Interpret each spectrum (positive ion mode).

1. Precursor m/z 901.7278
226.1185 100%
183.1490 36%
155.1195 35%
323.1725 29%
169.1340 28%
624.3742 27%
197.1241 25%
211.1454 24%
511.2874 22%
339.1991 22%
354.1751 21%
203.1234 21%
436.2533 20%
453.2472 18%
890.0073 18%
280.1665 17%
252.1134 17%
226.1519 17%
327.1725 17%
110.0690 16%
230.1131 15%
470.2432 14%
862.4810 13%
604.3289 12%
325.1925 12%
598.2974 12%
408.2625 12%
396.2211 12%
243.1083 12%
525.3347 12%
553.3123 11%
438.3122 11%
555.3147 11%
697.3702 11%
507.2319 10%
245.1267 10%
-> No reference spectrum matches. No confident formula. Low-mass fragments fit 169.1340 C9H17N2O+. RT = 5.2 min

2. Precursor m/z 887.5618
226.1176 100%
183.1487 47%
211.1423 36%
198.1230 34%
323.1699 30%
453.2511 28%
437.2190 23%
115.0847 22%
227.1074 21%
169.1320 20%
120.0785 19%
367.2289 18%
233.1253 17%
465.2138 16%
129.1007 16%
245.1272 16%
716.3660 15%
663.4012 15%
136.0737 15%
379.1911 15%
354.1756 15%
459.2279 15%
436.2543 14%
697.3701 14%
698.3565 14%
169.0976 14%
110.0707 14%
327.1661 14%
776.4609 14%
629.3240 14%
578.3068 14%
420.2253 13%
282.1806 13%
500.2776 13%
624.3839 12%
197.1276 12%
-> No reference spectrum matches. No confident formula. Low-mass fragments fit 110.0707 C5H8N3+. RT = 5.0 min

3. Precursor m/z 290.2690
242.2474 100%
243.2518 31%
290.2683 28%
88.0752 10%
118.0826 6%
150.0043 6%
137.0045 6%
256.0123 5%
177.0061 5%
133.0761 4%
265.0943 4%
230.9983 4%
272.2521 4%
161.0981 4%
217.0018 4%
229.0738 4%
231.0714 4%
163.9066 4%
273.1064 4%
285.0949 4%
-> Best ion formula, uncertain: C16H36NO3+. A better scan would help confirm this. Confidence 0.88. RT = 5.4 min.
Peak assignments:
- 88.0752: C4H10NO+
- 242.2474: C15H32NO+ (CH4O2 lost)
- 290.2683: C16H36NO3+ (precursor)

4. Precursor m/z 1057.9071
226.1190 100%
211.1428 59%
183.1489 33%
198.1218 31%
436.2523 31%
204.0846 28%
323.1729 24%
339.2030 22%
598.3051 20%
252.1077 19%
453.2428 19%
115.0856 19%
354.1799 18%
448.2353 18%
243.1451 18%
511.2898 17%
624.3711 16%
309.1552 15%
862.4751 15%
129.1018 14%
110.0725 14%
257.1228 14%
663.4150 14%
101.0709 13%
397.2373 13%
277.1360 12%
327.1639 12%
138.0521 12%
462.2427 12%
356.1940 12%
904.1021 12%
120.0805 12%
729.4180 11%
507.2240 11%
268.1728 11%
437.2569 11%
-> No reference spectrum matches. No confident formula. Low-mass fragments fit 120.0805 C8H10N+, 101.0709 C4H9N2O+. RT = 5.0 min

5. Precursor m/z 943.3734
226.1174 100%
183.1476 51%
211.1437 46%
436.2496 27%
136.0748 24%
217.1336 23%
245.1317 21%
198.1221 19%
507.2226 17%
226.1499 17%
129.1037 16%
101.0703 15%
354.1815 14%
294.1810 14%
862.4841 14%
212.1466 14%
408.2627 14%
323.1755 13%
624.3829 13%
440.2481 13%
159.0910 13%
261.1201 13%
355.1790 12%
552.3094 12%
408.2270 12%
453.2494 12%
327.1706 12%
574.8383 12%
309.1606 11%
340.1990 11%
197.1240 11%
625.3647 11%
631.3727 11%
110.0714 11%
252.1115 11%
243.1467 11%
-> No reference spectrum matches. No confident formula. Low-mass fragments fit 159.0910 C10H11N2+, 101.0703 C4H9N2O+. RT = 5.0 min

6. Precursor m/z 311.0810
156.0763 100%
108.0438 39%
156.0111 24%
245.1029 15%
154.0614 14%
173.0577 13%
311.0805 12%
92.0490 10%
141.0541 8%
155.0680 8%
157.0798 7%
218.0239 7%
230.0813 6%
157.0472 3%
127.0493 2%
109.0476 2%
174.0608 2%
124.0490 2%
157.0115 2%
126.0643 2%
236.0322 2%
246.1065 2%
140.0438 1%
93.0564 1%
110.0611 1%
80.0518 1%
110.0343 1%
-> Likely Sulfadimethoxine, COc1cc(NS(=O)(=O)c2ccc(N)cc2)nc(OC)n1 (C12H14N4O4S, [M+H]+). Confidence 0.78. RT = 3.9 min.
Peak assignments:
- 92.0490: C6H6N+
- 108.0438: C6H6NO+
- 141.0541: C7H9O3+ (C5H6N4OS lost)
- 154.0614: C6H8N3O2+ (C6H7NO2S lost)
- 156.0111: C6H6NO2S+ (C6H9N3O2 lost)
- 156.0763: C6H10N3O2+ (C6H5NO2S lost)
- 173.0577: C9H7N3O+•
- 218.0239: C6H8N3O4S+ (C6H7N lost)
- 245.1029: C12H13N4O2+ (H2O2S lost)
- 311.0805: C12H15N4O4S+ (precursor)
Structure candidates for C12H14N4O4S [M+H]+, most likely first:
- Sulfadimethoxine, COc1cc(NS(=O)(=O)c2ccc(N)cc2)nc(OC)n1, p=0.78
- sulphamoprine, COc1cc(OC)nc(NS(=O)(=O)c2ccc(N)cc2)n1, p=0.09
- Sulfadoxine, COc1ncnc(NS(=O)(=O)c2ccc(N)cc2)c1OC, p=0.05
- not listed, p=0.08

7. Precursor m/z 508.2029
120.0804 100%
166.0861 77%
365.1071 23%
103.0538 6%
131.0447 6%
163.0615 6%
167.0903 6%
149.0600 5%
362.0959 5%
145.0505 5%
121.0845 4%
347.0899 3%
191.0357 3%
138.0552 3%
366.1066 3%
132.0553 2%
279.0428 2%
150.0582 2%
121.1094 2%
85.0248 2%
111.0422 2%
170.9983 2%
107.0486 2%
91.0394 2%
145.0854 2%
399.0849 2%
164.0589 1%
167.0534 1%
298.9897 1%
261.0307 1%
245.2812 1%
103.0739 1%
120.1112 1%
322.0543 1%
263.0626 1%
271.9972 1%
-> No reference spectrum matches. No confident formula. Low-mass fragments fit 120.0804 C8H10N+, 103.0538 C8H7+. RT = 0.5 min

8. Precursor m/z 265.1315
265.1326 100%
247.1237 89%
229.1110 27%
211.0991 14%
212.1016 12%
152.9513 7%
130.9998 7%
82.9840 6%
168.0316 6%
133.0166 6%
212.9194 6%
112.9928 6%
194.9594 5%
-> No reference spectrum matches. No confident formula. Neutral losses: 2 H2O to 229.1110, 3 H2O to 211.0991. RT = 6.1 min

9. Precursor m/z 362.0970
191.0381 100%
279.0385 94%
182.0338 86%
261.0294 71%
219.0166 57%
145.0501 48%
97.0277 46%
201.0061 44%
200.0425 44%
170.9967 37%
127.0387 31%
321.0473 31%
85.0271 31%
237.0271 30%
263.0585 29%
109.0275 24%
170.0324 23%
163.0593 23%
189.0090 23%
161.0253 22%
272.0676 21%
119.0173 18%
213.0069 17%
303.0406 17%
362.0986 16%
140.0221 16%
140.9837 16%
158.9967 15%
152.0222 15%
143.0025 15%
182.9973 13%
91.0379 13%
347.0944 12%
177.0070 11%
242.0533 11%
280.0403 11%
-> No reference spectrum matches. No confident formula. Neutral losses: C6H12O6 to 182.0338. RT = 0.4 min

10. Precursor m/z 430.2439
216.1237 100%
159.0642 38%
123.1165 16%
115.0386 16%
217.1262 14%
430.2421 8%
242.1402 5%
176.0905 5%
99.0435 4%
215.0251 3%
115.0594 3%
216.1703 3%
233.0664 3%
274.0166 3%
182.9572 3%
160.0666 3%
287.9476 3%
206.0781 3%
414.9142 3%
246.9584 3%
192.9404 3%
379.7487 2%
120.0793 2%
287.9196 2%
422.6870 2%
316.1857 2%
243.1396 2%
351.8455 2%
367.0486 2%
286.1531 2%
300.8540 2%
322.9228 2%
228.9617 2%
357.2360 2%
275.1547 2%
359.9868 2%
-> Best ion formula, uncertain: C21H36NO8+. A better scan would help confirm this. Confidence 0.80. RT = 3.4 min.
Peak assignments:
- 115.0386: C5H7O3+
- 123.1165: C9H15+
- 159.0642: C7H11O4+
- 216.1237: C10H18NO4+
- 430.2421: C21H36NO8+ (precursor)

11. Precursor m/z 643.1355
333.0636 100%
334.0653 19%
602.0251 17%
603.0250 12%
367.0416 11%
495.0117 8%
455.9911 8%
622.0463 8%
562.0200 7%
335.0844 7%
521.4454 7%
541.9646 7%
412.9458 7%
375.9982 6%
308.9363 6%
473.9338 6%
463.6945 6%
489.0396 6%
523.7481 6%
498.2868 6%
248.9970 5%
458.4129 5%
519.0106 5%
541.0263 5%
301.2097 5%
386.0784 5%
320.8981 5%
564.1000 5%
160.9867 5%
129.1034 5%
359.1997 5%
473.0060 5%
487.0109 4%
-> Best ion formula, uncertain: C24H28N8NaO8S2+. A better scan would help confirm this. Confidence 0.78. RT = 3.9 min.
Peak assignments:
- 519.0106: C15H12N8NaO8S2+ (C9H16 lost)

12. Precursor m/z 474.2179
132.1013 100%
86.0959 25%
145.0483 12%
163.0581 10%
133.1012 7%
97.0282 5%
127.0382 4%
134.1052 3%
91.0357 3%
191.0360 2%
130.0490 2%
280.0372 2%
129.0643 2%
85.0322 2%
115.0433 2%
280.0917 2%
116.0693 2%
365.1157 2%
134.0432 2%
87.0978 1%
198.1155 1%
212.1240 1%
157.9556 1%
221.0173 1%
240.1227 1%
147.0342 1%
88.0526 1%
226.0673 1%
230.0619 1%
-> Best ion formula, uncertain: C18H36NO13+. This ion alone may not settle the call. Confidence 0.52. RT = 0.4 min.
Peak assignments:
- 86.0959: C5H12N+
- 97.0282: C5H5O2+
- 132.1013: C6H14NO2+
- 133.1012: C10H13+

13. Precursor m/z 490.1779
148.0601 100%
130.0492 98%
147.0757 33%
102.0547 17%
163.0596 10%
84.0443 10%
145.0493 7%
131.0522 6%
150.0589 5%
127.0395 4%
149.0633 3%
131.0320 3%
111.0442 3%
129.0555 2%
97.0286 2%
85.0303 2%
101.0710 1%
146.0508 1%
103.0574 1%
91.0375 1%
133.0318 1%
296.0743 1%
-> Likely magnesium adduct ion: MgC17H30N4O11+. Confidence 0.56. RT = 0.3 min

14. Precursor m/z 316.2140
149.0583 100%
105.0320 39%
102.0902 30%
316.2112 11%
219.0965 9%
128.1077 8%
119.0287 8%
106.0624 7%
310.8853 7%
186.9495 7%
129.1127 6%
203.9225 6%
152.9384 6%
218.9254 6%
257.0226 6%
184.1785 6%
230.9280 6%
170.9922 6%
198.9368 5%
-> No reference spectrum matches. No confident formula. Low-mass fragments fit 129.1127 C5H13N4+, 128.1077 C7H14NO+. RT = 2.3 min

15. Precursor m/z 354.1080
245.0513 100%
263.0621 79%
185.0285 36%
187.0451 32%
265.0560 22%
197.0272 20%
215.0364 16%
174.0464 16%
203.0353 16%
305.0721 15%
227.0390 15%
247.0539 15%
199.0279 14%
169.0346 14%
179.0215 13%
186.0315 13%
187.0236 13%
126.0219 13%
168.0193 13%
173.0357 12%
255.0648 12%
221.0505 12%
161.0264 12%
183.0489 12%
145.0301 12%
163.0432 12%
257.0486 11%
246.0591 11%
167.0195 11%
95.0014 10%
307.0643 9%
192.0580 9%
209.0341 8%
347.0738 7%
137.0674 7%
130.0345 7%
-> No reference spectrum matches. No confident formula. RT = 0.2 min

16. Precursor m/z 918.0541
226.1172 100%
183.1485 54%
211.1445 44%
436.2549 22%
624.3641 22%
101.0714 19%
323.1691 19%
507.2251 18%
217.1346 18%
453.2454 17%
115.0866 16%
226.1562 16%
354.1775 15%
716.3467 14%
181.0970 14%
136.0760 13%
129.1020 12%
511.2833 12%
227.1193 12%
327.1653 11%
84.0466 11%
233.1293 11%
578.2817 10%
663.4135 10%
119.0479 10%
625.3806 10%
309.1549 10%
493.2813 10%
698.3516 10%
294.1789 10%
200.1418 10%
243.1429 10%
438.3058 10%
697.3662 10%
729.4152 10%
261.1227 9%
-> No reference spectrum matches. No confident formula. Low-mass fragments fit 136.0760 C8H10NO+, 115.0866 C5H11N2O+, 101.0714 C4H9N2O+. RT = 5.0 min

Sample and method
Species: Homo sapiens
Acquired on: maXis
Sample: extract: methanol-water (4:1); clinical group: healthy; method: positive ESI, C18 RP-UPLC, maXis Impact, 5 uL injection; material: breast milk
